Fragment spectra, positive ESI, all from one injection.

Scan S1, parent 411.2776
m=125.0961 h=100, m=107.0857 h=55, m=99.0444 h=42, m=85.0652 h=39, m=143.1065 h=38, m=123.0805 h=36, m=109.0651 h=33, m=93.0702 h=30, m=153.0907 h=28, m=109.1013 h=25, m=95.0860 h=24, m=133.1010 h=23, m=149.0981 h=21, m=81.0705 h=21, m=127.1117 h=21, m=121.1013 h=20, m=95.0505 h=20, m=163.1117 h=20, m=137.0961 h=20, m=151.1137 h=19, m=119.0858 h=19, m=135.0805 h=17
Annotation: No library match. Formula: undetermined. Low-mass fragments fit 163.1117 C11H15O+, 143.1065 C8H15O2+, 137.0961 C9H13O+, 135.0805 C9H11O+, 133.1010 C10H13+, 127.1117 C8H15O+, 125.0961 C8H13O+, 123.0805 C8H11O+, 121.1013 C9H13+, 119.0858 C9H11+, 109.1013 C8H13+, 109.0651 C7H9O+, 107.0857 C8H11+, 99.0444 C5H7O2+, 95.0860 C7H11+, 93.0702 C7H9+, 85.0652 C5H9O+, 81.0705 C6H9+. Retention time: 219 s.

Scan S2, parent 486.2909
m=85.0289 h=100 (C4H5O2+), m=145.0494 h=76 (C6H9O4+), m=127.0390 h=42 (C6H7O3+), m=97.0287 h=23 (C5H5O2+), m=163.0599 h=15 (C6H11O5+), m=325.1431 h=14, m=109.0287 h=8 (C6H5O2+), m=99.0444 h=8 (C5H7O2+), m=91.0394 h=7 (C3H7O3+), m=146.0527 h=6, m=86.0323 h=5, m=125.0960 h=4 (C8H13O+), m=447.3470 h=4, m=89.0601 h=4 (C4H9O2+), m=107.0493 h=4, m=133.0648 h=4, m=133.0859 h=3, m=109.0650 h=3, m=87.0445 h=3, m=107.0858 h=3, m=81.0341 h=3, m=177.0546 h=3
Annotation: C21H44NO11+; most likely C21H40O11 as [M+NH4]+. No structure assigned. Retention time: 220 s.

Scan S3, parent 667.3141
m=667.3129 h=100 (C28H52NaO16+ (precursor)), m=505.2610 h=13 (C22H42NaO11+), m=89.0601 h=6 (C4H9O2+), m=81.0340 h=3 (C5H5O+), m=506.2642 h=3, m=133.0859 h=3 (C6H13O3+), m=79.0549 h=3 (C6H7+), m=347.0934 h=2, m=95.0494 h=2 (C6H7O+), m=184.0761 h=2, m=167.0699 h=2 (C9H11O3+), m=87.0446 h=2 (C4H7O2+), m=83.0497 h=2 (C5H7O+), m=509.1499 h=2, m=91.0556 h=2, m=107.0505 h=2, m=105.0714 h=2, m=93.0714 h=2, m=131.0871 h=2, m=149.0613 h=1, m=125.0976 h=1, m=191.0724 h=1
Annotation: C28H52NaO16+; most likely C28H52O16 as [M+Na]+. No structure assigned. Another ion of the same compound would help confirm this. Retention time: 221 s.

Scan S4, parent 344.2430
m=223.1325 h=100, m=309.2049 h=94 (C18H29O4+ (loss of H2O + NH3)), m=291.1945 h=71 (C18H27O3+ (loss of 2 H2O + NH3)), m=205.1219 h=68, m=313.1066 h=55, m=99.0444 h=49 (C5H7O2+), m=137.0595 h=45 (C8H9O2+), m=284.2576 h=44, m=93.0703 h=32 (C7H9+), m=155.1065 h=31 (C9H15O2+), m=81.0704 h=30 (C6H9+), m=125.0962 h=30 (C8H13O+), m=95.0869 h=30, m=282.2420 h=29 (C17H32NO2+ (loss of CH2O3)), m=191.0701 h=28, m=310.2142 h=27 (C18H30O4+•), m=123.0820 h=27, m=109.0650 h=26 (C7H9O+), m=107.0870 h=26, m=127.1135 h=25, m=163.1117 h=25 (C11H15O+), m=109.1015 h=25 (C8H13+)
Annotation: Ion formula C18H34NO5+; adduct and structure open. Retention time: 222 s.

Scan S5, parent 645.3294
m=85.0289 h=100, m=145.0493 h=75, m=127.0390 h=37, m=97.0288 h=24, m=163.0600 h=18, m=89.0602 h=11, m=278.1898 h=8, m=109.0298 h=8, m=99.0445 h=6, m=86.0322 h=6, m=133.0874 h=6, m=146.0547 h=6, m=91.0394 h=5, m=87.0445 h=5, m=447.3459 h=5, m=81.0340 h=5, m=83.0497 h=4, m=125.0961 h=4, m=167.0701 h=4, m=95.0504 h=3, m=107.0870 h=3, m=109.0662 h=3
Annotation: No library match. Formula: undetermined. Low-mass fragments fit 127.0390 C6H7O3+, 99.0445 C5H7O2+, 97.0288 C5H5O2+, 91.0394 C3H7O3+, 89.0602 C4H9O2+, 85.0289 C4H5O2+. Retention time: 231 s.

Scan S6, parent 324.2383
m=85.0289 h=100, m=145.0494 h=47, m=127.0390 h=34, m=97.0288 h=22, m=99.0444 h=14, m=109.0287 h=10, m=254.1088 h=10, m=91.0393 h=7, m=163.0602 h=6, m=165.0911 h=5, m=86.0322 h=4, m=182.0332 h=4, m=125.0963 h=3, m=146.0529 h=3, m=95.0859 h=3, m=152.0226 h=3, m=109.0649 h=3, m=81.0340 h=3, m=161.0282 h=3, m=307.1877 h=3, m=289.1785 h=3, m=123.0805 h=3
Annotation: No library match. Formula: undetermined. Low-mass fragments fit 109.0287 C6H5O2+, 99.0444 C5H7O2+, 97.0288 C5H5O2+, 91.0393 C3H7O3+, 85.0289 C4H5O2+. Retention time: 233 s.

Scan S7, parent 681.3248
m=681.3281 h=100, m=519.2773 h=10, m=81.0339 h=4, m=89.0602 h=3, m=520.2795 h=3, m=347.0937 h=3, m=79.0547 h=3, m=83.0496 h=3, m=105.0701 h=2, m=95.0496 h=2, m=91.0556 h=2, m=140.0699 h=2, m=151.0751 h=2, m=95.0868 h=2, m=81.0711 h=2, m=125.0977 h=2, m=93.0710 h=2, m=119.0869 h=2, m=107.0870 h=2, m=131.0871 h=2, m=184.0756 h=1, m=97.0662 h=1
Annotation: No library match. Formula: undetermined. Low-mass fragments fit 105.0701 C8H9+, 95.0496 C6H7O+, 89.0602 C4H9O2+, 83.0496 C5H7O+, 81.0339 C5H5O+, 79.0547 C6H7+. Often a marker: 89.0602 (polyethylene glycol unit); isomers are possible. Retention time: 236 s.

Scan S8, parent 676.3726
m=85.0289 h=100 (C4H5O2+), m=145.0494 h=96 (C6H9O4+), m=127.0390 h=46 (C6H7O3+), m=163.0600 h=27 (C6H11O5+), m=97.0288 h=23 (C5H5O2+), m=325.1118 h=9 (C12H21O10+), m=91.0394 h=8 (C3H7O3+), m=109.0286 h=7 (C6H5O2+), m=99.0445 h=6 (C5H7O2+), m=146.0529 h=6, m=81.0340 h=6 (C5H5O+), m=447.3459 h=5 (C28H47O4+), m=125.0960 h=5 (C8H13O+), m=89.0602 h=5 (C4H9O2+), m=86.0322 h=4, m=95.0496 h=4 (C6H7O+), m=107.0859 h=4, m=83.0496 h=4, m=676.3818 h=4 (C29H58NO16+ (precursor)), m=123.0806 h=4, m=79.0549 h=4, m=95.0860 h=3
Annotation: Ion formula probably C29H58NO16+. Retention time: 248 s.

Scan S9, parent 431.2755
m=227.1275 h=100 (C12H19O4+), m=245.1380 h=83 (C12H21O5+), m=226.1435 h=63 (C12H20NO3+), m=189.1120 h=51 (C9H17O4+), m=125.0961 h=47 (C8H13O+), m=396.2375 h=44 (C21H34NO6+ (loss of H2O + NH3)), m=170.1173 h=44 (C9H16NO2+), m=124.1121 h=34 (C8H14N+), m=97.1016 h=25 (C7H13+), m=107.0858 h=18 (C8H11+), m=228.1309 h=15, m=397.2404 h=14, m=246.1411 h=12, m=79.0547 h=10 (C6H7+), m=171.1019 h=10 (C9H15O3+), m=83.0860 h=9 (C6H11+), m=95.0859 h=8 (C7H11+), m=81.0705 h=8 (C6H9+), m=152.1068 h=8 (C9H14NO+), m=109.1013 h=8 (C8H13+), m=313.2361 h=7, m=335.1823 h=7 (C14H27N2O7+ (loss of C7H12))
Annotation: C21H39N2O7+; most likely C21H35NO7 as [M+NH4]+. No structure assigned. Retention time: 260 s.

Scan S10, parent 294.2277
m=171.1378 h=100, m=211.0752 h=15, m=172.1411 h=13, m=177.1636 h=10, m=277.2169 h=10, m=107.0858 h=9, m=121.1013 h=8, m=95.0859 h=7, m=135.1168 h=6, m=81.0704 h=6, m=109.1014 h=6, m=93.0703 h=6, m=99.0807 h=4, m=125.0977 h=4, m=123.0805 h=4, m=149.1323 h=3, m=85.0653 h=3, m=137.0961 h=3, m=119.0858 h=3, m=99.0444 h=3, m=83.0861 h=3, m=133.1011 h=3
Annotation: C14H32NO5+; most likely C14H28O5 as [M+NH4]+. No structure assigned. Much of the strong signal is not assigned to this ion. Retention time: 260 s.

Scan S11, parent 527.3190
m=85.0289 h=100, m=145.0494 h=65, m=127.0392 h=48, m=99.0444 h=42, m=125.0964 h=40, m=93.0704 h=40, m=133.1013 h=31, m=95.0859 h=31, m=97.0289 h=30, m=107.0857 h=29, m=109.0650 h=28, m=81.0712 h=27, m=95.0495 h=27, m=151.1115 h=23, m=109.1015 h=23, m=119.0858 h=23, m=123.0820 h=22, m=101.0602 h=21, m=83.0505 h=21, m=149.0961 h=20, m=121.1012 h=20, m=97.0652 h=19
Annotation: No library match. Tentative formulas, best first: C28H47O9+ 0.19. Low-mass fragments fit 151.1115 C10H15O+, 149.0961 C10H13O+, 133.1013 C10H13+, 127.0392 C6H7O3+, 125.0964 C8H13O+, 121.1012 C9H13+, 119.0858 C9H11+, 109.1015 C8H13+, 109.0650 C7H9O+, 107.0857 C8H11+, 101.0602 C5H9O2+, 99.0444 C5H7O2+, 97.0652 C6H9O+, 97.0289 C5H5O2+, 95.0859 C7H11+, 95.0495 C6H7O+, 93.0704 C7H9+, 85.0289 C4H5O2+. Retention time: 263 s.

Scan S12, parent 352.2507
m=352.2512 h=100 (C17H38NO4S+ (precursor)), m=184.0637 h=17 (C5H14NO4S+), m=84.0813 h=5 (C5H10N+), m=166.0531 h=5 (C5H12NO3S+), m=85.0289 h=4 (C4H5O2+), m=145.0493 h=2 (C6H9O4+), m=127.0392 h=1 (C6H7O3+), m=185.0670 h=1, m=214.2528 h=1 (C14H32N+), m=86.0969 h=1 (C5H12N+), m=91.0546 h=1 (C7H7+), m=97.0288 h=1 (C5H5O2+), m=93.0702 h=1 (C7H9+), m=85.1017 h=1 (C6H13+), m=95.0859 h=1, m=81.0704 h=1, m=182.0485 h=1, m=186.0586 h=1, m=107.0857 h=1
Annotation: Ion formula C17H38NO4S+; adduct and structure open. Retention time: 266 s.
Possible structures for C17H37NO4S [M+H]+ (probability): dodecyl-(2-hydroxy-3-sulfopropyl)-dimethylazanium, CCCCCCCCCCCC[N+](C)(C)CC(O)CS(=O)(=O)[O-]: 0.30; not listed: 0.70

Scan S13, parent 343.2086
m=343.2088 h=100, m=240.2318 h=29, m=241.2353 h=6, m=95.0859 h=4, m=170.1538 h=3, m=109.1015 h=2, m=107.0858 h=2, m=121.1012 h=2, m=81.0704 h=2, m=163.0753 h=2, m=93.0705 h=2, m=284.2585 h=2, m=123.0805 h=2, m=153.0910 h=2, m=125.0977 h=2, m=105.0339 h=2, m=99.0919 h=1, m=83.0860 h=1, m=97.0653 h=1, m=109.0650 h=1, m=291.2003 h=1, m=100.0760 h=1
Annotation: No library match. Formula: undetermined. Low-mass fragments fit 170.1538 C10H20NO+, 123.0805 C8H11O+, 121.1012 C9H13+, 109.1015 C8H13+, 107.0858 C8H11+, 99.0919 C5H11N2+, 95.0859 C7H11+, 93.0705 C7H9+, 81.0704 C6H9+. Retention time: 268 s.

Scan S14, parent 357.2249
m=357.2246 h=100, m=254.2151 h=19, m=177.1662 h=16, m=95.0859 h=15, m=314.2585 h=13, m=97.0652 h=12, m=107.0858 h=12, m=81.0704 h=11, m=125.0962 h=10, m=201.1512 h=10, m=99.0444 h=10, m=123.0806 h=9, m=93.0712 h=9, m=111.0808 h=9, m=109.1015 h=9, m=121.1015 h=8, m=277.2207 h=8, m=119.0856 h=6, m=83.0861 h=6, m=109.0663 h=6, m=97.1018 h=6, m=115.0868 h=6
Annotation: Ion formula probably C17H34NaO6+. Another ion of the same compound would help confirm this. Retention time: 270 s.

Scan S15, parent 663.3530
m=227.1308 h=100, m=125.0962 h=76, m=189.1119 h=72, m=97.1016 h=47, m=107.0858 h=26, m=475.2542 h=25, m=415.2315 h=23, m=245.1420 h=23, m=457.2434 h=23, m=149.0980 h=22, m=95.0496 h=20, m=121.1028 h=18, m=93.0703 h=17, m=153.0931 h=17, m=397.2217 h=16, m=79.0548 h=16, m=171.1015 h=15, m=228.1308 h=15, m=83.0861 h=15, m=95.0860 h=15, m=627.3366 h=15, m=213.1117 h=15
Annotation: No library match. Formula: undetermined. Low-mass fragments fit 171.1015 C9H15O3+, 125.0962 C8H13O+, 107.0858 C8H11+, 97.1016 C7H13+, 95.0860 C7H11+, 95.0496 C6H7O+, 93.0703 C7H9+, 83.0861 C6H11+, 79.0548 C6H7+. Retention time: 270 s.

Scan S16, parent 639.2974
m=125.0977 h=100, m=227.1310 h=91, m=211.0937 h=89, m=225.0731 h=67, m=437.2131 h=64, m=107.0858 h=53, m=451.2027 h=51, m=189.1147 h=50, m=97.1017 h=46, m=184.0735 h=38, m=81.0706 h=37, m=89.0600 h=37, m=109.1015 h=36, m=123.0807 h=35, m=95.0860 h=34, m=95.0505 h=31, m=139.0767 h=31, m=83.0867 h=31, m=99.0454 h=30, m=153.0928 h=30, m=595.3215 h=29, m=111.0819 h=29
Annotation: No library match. Formula: undetermined. Low-mass fragments fit 123.0807 C8H11O+, 109.1015 C8H13+, 107.0858 C8H11+, 97.1017 C7H13+, 95.0860 C7H11+, 89.0600 C4H9O2+. Often a marker: 89.0600 (polyethylene glycol unit); isomers are possible. Retention time: 271 s.

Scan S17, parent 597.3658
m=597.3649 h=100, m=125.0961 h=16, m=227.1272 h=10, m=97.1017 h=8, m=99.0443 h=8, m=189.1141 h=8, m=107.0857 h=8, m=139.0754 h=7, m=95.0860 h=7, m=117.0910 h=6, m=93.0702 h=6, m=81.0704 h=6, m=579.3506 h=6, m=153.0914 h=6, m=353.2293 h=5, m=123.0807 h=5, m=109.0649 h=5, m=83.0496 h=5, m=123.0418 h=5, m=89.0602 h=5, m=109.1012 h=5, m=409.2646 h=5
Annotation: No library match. Formula: undetermined. Low-mass fragments fit 153.0914 C9H13O2+, 125.0961 C8H13O+, 123.0807 C8H11O+, 117.0910 C6H13O2+, 109.1012 C8H13+, 109.0649 C7H9O+, 107.0857 C8H11+, 99.0443 C5H7O2+, 97.1017 C7H13+, 95.0860 C7H11+, 93.0702 C7H9+, 89.0602 C4H9O2+, 83.0496 C5H7O+, 81.0704 C6H9+. Often a marker: 89.0602 (polyethylene glycol unit); isomers are possible. Retention time: 272 s.

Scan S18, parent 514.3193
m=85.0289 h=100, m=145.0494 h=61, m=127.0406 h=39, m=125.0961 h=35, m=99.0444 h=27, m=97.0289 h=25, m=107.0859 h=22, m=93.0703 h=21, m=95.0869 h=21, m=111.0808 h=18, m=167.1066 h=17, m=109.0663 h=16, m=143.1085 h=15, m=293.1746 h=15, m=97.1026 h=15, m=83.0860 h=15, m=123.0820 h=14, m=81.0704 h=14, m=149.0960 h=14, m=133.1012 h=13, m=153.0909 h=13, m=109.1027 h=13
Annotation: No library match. Formula: undetermined. Low-mass fragments fit 149.0960 C10H13O+, 133.1012 C10H13+, 125.0961 C8H13O+, 111.0808 C7H11O+, 107.0859 C8H11+, 99.0444 C5H7O2+, 97.0289 C5H5O2+, 93.0703 C7H9+, 85.0289 C4H5O2+, 83.0860 C6H11+, 81.0704 C6H9+. Retention time: 272 s.

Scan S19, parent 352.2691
m=85.0289 h=100 (C4H5O2+), m=145.0493 h=47 (C6H9O4+), m=127.0389 h=34 (C6H7O3+), m=97.0287 h=22 (C5H5O2+), m=268.1244 h=14, m=109.0286 h=8 (C6H5O2+), m=91.0394 h=7 (C3H7O3+), m=182.0331 h=7, m=99.0443 h=6 (C5H7O2+), m=196.1035 h=6, m=163.0599 h=6 (C6H11O5+), m=86.0322 h=5, m=161.0279 h=5, m=146.0527 h=4, m=180.0866 h=4, m=158.9963 h=4, m=152.0230 h=3, m=191.0385 h=3, m=170.9962 h=3, m=91.0546 h=3, m=81.0340 h=3, m=247.1194 h=3
Annotation: Tentatively 2-(hydroxymethyl)-6-undecoxyoxane-3,4,5-triol, CCCCCCCCCCCOC1OC(CO)C(O)C(O)C1O or a related isomer (C17H34O6, [M+NH4]+). Class: Fatty Acyls. Retention time: 275 s.
Possible structures for C17H34O6 [M+NH4]+ (probability): 2-(hydroxymethyl)-6-undecoxyoxane-3,4,5-triol, CCCCCCCCCCCOC1OC(CO)C(O)C(O)C1O: 0.33; not listed: 0.67

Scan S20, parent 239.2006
m=200.2370 h=100, m=211.2053 h=85 (C14H27O+ (loss of CO)), m=95.0859 h=74 (C7H11+), m=81.0704 h=61 (C6H9+), m=109.1013 h=43 (C8H13+), m=203.1792 h=32 (C15H23+ (loss of 2 H2O)), m=97.1015 h=25 (C7H13+), m=83.0860 h=24 (C6H11+), m=221.1933 h=21, m=123.1183 h=18, m=121.1012 h=17 (C9H13+), m=133.1012 h=15, m=212.2088 h=15, m=105.0350 h=14, m=163.0751 h=14, m=147.1166 h=14, m=85.1018 h=13 (C6H13+), m=93.0703 h=13 (C7H9+), m=89.0601 h=13, m=107.0857 h=13 (C8H11+), m=119.0871 h=12, m=137.1324 h=12 (C10H17+)
Annotation: Ion formula C15H27O2+; adduct and structure open. Retention time: 277 s.

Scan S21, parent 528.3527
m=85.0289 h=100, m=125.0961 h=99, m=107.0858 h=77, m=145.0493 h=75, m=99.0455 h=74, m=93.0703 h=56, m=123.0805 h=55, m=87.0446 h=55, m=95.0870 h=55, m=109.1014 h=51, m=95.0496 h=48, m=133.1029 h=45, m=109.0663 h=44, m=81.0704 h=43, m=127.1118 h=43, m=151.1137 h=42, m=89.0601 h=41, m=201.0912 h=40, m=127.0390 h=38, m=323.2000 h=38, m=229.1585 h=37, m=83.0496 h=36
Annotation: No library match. Tentative formulas, best first: C28H50NO8+ 0.43. Low-mass fragments fit 127.1118 C8H15O+, 127.0390 C6H7O3+, 125.0961 C8H13O+, 123.0805 C8H11O+, 109.1014 C8H13+, 107.0858 C8H11+, 95.0496 C6H7O+, 93.0703 C7H9+, 89.0601 C4H9O2+, 87.0446 C4H7O2+, 85.0289 C4H5O2+, 83.0496 C5H7O+, 81.0704 C6H9+. Often a marker: 89.0601 (polyethylene glycol unit); isomers are possible. Retention time: 278 s.

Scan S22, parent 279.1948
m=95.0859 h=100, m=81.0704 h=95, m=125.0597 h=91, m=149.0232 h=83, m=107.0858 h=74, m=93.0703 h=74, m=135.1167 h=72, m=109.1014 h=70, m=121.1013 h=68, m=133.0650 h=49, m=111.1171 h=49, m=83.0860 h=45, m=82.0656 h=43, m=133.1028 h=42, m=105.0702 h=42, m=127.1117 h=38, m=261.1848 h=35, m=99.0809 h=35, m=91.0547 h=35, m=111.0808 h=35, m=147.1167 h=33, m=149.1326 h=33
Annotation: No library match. Formula: undetermined. Losses from the precursor: H2O to 261.1848. Low-mass fragments fit 149.1326 C11H17+, 147.1167 C11H15+, 135.1167 C10H15+, 127.1117 C8H15O+, 125.0597 C7H9O2+, 121.1013 C9H13+, 111.1171 C8H15+, 111.0808 C7H11O+, 109.1014 C8H13+, 107.0858 C8H11+, 105.0702 C8H9+, 99.0809 C6H11O+, 95.0859 C7H11+, 93.0703 C7H9+, 91.0547 C7H7+, 83.0860 C6H11+, 81.0704 C6H9+. Often a marker: 91.0547 (benzyl or tropylium); isomers are possible. Retention time: 278 s.

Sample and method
Source given for the study: environmental samples
Mass spectrometer: Q Exactive
Preparation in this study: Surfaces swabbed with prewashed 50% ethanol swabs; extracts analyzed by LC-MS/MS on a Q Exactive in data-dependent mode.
Setting: roommates apartment
Material: surface swab
Extract: 50% ethanol swab
Dataset: MS Human Habitat Group 4
